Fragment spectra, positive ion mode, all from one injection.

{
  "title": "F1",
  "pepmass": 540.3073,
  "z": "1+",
  "peak_list": [[86.097, 186, "C5H12N+"], [146.982, 999, "C2H5NaO4P+"], [216.277, 188], [335.258, 411], [357.240, 120], [481.232, 586, "C23H39NaO7P+ (loss of C3H9N)"], [540.306, 129, "precursor"]]
}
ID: Tentatively the lipid LPC 18:3 (C26H48NO7P, [M+Na]+). Estimated probability 0.61. tR 1021 s.

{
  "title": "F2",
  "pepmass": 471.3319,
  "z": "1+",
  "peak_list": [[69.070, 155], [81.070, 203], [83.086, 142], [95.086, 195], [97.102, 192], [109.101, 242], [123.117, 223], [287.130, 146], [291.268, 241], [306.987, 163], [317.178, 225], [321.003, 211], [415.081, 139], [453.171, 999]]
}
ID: Precursor loses C6H12O6 to 291.268. Low-mass fragments fit 123.117 C9H15+, 109.101 C8H13+, 97.102 C7H13+, 95.086 C7H11+, 83.086 C6H11+, 81.070 C6H9+, 69.070 C5H9+. tR 1024 s.

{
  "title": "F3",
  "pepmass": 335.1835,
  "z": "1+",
  "peak_list": [[67.055, 652, "C5H7+"], [69.071, 249, "C5H9+"], [79.055, 307, "C6H7+"], [81.070, 999, "C6H9+"], [93.070, 653, "C7H9+"], [95.086, 963, "C7H11+"], [107.086, 481, "C8H11+"], [109.101, 546, "C8H13+"], [119.086, 379, "C9H11+"], [121.101, 641, "C9H13+"], [133.101, 425, "C10H13+"], [135.117, 412, "C10H15+"], [147.117, 283, "C11H15+"], [335.183, 375, "precursor"]]
}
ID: Best ion formula, uncertain: C17H28NaO5+. Estimated probability 0.59. tR 1027 s.

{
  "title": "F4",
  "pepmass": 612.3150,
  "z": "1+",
  "peak_list": [[81.070, 101, "C6H9+"], [133.101, 84, "C10H13+"], [147.116, 66, "C11H15+"], [155.010, 132, "C3H8O5P+"], [241.942, 73], [261.221, 143, "C18H29O+"], [304.366, 179], [335.258, 999, "C21H35O3+"], [378.150, 69], [405.255, 79, "C24H38O3P+"], [405.329, 77], [405.360, 73, "C23H49O5+"], [405.373, 74], [580.906, 70]]
}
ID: Probably LPI 18:3, C27H47O12P, as [M+NH4]+. Estimated probability 0.77. tR 1030 s.

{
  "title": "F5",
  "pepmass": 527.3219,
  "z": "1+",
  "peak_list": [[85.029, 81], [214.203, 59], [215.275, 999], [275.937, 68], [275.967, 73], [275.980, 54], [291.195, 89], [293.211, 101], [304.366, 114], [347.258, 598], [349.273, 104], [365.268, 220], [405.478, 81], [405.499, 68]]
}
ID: Best ion formula, uncertain: C28H47O9+. Much of the strong signal is not assigned to this ion. tR 1031 s.

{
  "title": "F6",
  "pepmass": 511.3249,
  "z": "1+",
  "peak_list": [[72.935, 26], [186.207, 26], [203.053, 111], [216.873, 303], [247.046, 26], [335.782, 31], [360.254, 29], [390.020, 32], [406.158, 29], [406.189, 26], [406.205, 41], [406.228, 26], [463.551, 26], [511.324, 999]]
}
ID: Best ion formula, uncertain: C26H48NaO8+. tR 1032 s.

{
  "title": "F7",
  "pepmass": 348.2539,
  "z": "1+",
  "peak_list": [[67.055, 35, "C5H7+"], [81.070, 64, "C6H9+"], [88.040, 30, "C3H6NO2+"], [95.086, 72, "C7H11+"], [109.101, 43, "C8H13+"], [123.117, 33, "C9H15+"], [142.050, 41, "C6H8NO3+"], [215.031, 63], [240.159, 19, "C13H22NO3+"], [266.175, 27, "C15H24NO3+ (loss of C6H10)"], [302.248, 50, "C20H32NO+ (loss of CH2O2)"], [303.269, 27], [331.263, 160], [348.253, 999, "precursor"]]
}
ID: Ion formula C21H34NO3+; adduct and structure open. Estimated probability 0.91. tR 1032 s.

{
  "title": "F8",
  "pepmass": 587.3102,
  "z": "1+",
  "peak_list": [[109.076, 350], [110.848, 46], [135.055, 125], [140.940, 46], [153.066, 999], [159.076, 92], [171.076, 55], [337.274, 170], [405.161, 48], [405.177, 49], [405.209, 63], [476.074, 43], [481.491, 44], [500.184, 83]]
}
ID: Low-mass fragments fit 171.076 C7H11N2O3+, 159.076 C6H11N2O3+, 109.076 C6H9N2+. tR 1033 s.

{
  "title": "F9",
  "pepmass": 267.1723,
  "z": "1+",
  "peak_list": [[98.985, 999, "H4O4P+"], [140.011, 49], [155.047, 119, "C4H12O4P+"], [203.139, 42], [232.128, 47], [238.128, 66], [245.136, 164], [253.133, 50]]
}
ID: Tentatively Tributyl phosphate, CCCCOP(=O)(OCCCC)OCCCC or a related isomer (C12H27O4P, [M+H]+). Class: Organic phosphoric acids and derivatives. Estimated probability 0.64. tR 1033 s.
Ranked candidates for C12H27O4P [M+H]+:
  28% Tributyl phosphate, CCCCOP(=O)(OCCCC)OCCCC
  9% Triisobutyl phosphate, CC(C)COP(=O)(OCC(C)C)OCC(C)C
  63% none of these

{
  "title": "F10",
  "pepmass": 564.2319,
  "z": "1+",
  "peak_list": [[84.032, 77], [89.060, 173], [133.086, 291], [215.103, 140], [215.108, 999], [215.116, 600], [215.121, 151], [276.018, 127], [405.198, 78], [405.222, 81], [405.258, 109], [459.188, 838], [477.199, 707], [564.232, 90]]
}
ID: Low-mass fragments fit 89.060 C4H9O2+. tR 1034 s.

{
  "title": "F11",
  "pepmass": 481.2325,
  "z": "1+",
  "peak_list": [[104.107, 18], [146.982, 388, "C2H5NaO4P+"], [176.992, 16, "C3H7NaO5P+"], [184.073, 28], [188.008, 17], [217.013, 31], [335.258, 113], [340.292, 40], [357.240, 31, "C21H34NaO3+"], [437.206, 32, "C21H35NaO6P+ (loss of C2H4O)"], [481.232, 999, "precursor"]]
}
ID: C23H39NaO7P+; most likely C23H39O7P as [M+Na]+. No structure assigned. Estimated probability 0.71. tR 1041 s.
Ranked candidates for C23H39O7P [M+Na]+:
  14% CCC=CCC=CCC=CCCCCCCCC(=O)OCC(O)COP1(=O)OCCO1 (in silico)
  86% none of these

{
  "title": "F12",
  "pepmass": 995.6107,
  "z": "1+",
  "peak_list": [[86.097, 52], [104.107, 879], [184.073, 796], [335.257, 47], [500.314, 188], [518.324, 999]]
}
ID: Low-mass fragments fit 104.107 C5H14NO+, 86.097 C5H12N+. tR 1042 s.

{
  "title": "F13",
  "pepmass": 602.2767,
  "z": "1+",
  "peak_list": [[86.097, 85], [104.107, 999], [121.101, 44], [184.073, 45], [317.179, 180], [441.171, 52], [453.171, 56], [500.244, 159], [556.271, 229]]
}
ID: Precursor loses CH2O2 to 556.271. Low-mass fragments fit 104.107 C5H14NO+, 86.097 C5H12N+. Ranked ion formulas (unconfirmed): C35H40NO8+ 0.37. tR 1042 s.

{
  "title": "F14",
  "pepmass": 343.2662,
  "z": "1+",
  "peak_list": [[67.055, 305, "C5H7+"], [69.071, 243, "C5H9+"], [81.070, 553, "C6H9+"], [83.086, 344, "C6H11+"], [95.016, 777, "C2H7O2S+"], [95.086, 594, "C7H11+"], [97.101, 250, "C7H13+"], [109.101, 446, "C8H13+"], [118.032, 441], [216.786, 315], [240.232, 363], [307.245, 202, "C20H35S+ (loss of 2 H2O)"], [325.255, 999, "C20H37OS+ (loss of H2O)"], [343.266, 457, "precursor"]]
}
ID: C20H39O2S+; most likely C20H38O2S as [M+H]+. No structure assigned. Estimated probability 0.72. tR 1043 s.
Ranked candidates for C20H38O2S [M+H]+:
  18% CCCCCC=CCC=CCCCCCCCCS(=O)CCO (in silico)
  82% none of these

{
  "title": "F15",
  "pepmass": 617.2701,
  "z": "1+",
  "peak_list": [[104.107, 355], [176.992, 198, "C3H7NaO5P+"], [184.073, 226, "C9H12O4+•"], [203.052, 130, "C6H12NaO6+"], [265.008, 349, "C6H11NaO8P+"], [283.019, 999, "C6H13NaO9P+"], [301.001, 472], [335.258, 496], [375.251, 167, "C21H36NaO4+"], [437.206, 890, "C21H35NaO6P+"], [455.217, 170, "C21H37NaO7P+"], [481.248, 105], [599.259, 94, "C27H45NaO11P+ (loss of H2O)"], [617.270, 927, "precursor"]]
}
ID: Probably LPI 18:3, C27H47O12P, as [M+Na]+. Estimated probability 0.76. tR 1044 s.

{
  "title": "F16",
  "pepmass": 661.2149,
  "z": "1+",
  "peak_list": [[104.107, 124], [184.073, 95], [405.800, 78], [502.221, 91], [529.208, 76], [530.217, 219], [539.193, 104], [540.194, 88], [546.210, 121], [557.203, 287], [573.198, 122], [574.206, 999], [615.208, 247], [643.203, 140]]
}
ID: Precursor loses H2O to 643.203, CH2O2 to 615.208. Low-mass fragments fit 104.107 C5H14NO+. tR 1044 s.

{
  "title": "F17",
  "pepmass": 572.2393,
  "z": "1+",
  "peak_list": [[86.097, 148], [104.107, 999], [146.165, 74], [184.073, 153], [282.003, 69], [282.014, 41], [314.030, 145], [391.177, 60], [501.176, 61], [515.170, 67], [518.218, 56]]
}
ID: Low-mass fragments fit 146.165 C7H20N3+, 104.107 C5H14NO+, 86.097 C5H12N+. tR 1045 s.

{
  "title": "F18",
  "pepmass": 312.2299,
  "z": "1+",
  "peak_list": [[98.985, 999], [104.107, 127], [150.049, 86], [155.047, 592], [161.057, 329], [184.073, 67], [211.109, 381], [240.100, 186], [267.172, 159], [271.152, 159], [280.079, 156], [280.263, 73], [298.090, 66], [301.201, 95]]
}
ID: Precursor loses C2H7N to 267.172. Low-mass fragments fit 104.107 C5H14NO+. tR 1045 s.

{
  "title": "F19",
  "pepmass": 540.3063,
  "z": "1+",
  "peak_list": [[86.097, 107, "C5H12N+"], [104.107, 768, "C5H14NO+"], [146.982, 193, "C2H5NaO4P+"], [215.212, 198], [335.258, 50, "C21H35O3+"], [481.232, 999, "C23H39NaO7P+ (loss of C3H9N)"], [540.306, 77, "precursor"]]
}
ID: C26H48NNaO7P+; most likely C26H48NO7P as [M+Na]+. No structure assigned. Estimated probability 0.97. tR 1046 s.

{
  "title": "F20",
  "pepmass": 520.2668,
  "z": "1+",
  "peak_list": [[86.097, 56, "C5H12N+"], [88.040, 87, "C3H6NO2+"], [104.107, 806, "C5H14NO+"], [105.111, 238], [106.050, 57, "C3H8NO3+"], [184.073, 999, "C5H15NO4P+"], [185.077, 375], [186.077, 220], [335.258, 225, "C21H35O3+"], [502.320, 135]]
}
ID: Tentatively the lipid LPS 18:3 (C24H42NO9P, [M+H]+). Estimated probability 0.56. tR 1046 s.

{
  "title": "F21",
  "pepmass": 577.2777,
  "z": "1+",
  "peak_list": [[81.070, 207, "C6H9+"], [95.086, 197, "C7H11+"], [109.101, 124, "C8H13+"], [121.101, 161, "C9H13+"], [123.117, 106, "C9H15+"], [135.117, 180, "C10H15+"], [147.117, 128, "C11H15+"], [149.132, 222, "C11H17+"], [155.010, 999, "C3H8O5P+"], [215.061, 149], [243.211, 249, "C18H27+"], [261.221, 868, "C18H29O+"], [317.063, 122, "C9H18O10P+"], [335.258, 712, "C21H35O3+"]]
}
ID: Best ion formula, uncertain: C27H46O11P+. Estimated probability 0.78. tR 1047 s.

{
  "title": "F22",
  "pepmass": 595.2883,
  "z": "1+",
  "peak_list": [[81.070, 104, "C6H9+"], [93.070, 64, "C7H9+"], [95.086, 113, "C7H11+"], [109.101, 65, "C8H13+"], [121.101, 74, "C9H13+"], [133.101, 70, "C10H13+"], [135.117, 74, "C10H15+"], [155.010, 234, "C3H8O5P+"], [243.211, 78, "C18H27+"], [261.221, 184, "C18H29O+"], [317.247, 65, "C21H33O2+"], [335.073, 68, "C9H20O11P+"], [335.258, 999, "C21H35O3+"], [406.854, 47]]
}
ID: Probably LPI 18:3, C27H47O12P, as [M+H]+. Estimated probability 0.75. tR 1047 s.

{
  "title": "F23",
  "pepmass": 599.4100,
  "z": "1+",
  "peak_list": [[81.070, 243, "C6H9+"], [95.086, 423, "C7H11+"], [104.107, 367], [107.086, 256, "C8H11+"], [109.101, 262, "C8H13+"], [121.101, 410, "C9H13+"], [165.091, 398, "C10H13O2+"], [167.107, 262, "C10H15O2+"], [171.117, 304, "C13H15+"], [207.138, 254, "C13H19O2+"], [221.153, 799, "C14H21O2+"], [304.377, 290], [507.347, 999, "C33H47O4+ (loss of C7H8)"], [599.409, 782, "precursor"]]
}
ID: Best ion formula, uncertain: C40H55O4+. This spectrum alone may not be enough to confirm it. Estimated probability 0.58. tR 1048 s.

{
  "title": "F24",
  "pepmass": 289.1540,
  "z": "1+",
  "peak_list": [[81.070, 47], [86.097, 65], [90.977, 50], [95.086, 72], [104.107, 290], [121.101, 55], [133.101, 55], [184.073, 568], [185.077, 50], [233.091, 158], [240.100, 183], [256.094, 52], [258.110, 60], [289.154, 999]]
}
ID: Precursor loses C4H8 to 233.091. Low-mass fragments fit 133.101 C10H13+, 121.101 C9H13+, 104.107 C5H14NO+, 95.086 C7H11+, 86.097 C5H12N+, 81.070 C6H9+. tR 1049 s.

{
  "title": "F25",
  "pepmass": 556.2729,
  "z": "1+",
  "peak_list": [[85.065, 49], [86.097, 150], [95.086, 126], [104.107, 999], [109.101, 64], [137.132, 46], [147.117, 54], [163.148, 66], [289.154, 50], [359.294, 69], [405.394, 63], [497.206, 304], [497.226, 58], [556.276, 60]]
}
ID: Low-mass fragments fit 163.148 C12H19+, 147.117 C11H15+, 109.101 C8H13+, 104.107 C5H14NO+, 95.086 C7H11+, 86.097 C5H12N+. tR 1050 s.

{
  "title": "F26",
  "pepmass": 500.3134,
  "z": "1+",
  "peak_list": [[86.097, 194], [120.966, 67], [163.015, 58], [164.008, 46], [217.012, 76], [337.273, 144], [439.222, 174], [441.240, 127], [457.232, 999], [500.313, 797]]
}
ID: Best ion formula, uncertain: C26H47NO6P+. A better scan would help confirm this. tR 1050 s.

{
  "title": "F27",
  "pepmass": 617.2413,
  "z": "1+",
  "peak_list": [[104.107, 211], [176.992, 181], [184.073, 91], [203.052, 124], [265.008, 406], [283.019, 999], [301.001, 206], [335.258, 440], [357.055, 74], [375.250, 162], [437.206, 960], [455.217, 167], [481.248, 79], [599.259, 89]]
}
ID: Low-mass fragments fit 104.107 C5H14NO+. tR 1051 s.

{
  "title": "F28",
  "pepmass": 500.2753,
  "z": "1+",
  "peak_list": [[86.097, 61, "C5H12N+"], [120.966, 55], [216.970, 59], [337.273, 111], [439.222, 176, "C21H37NaO6P+ (loss of C2H7NO)"], [457.232, 999, "C21H39NaO7P+ (loss of C2H5N)"], [500.275, 82, "precursor"]]
}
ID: Tentatively the lipid LPE 18:2 (C23H44NO7P, [M+Na]+). Estimated probability 0.52. tR 1053 s.

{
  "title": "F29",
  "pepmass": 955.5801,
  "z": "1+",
  "peak_list": [[216.063, 43, "C5H15NO6P+"], [263.237, 49, "C18H31O+"], [306.279, 68, "C20H36NO+"], [337.274, 999, "C21H37O3+"], [460.282, 118, "C23H43NO6P+"], [478.292, 125, "C23H45NO7P+"]]
}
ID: Best ion formula, uncertain: C46H89N2O14P2+. Estimated probability 0.66. tR 1053 s.

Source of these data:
Organism or sample type: Euploea core
Instrument: Q Exactive
Study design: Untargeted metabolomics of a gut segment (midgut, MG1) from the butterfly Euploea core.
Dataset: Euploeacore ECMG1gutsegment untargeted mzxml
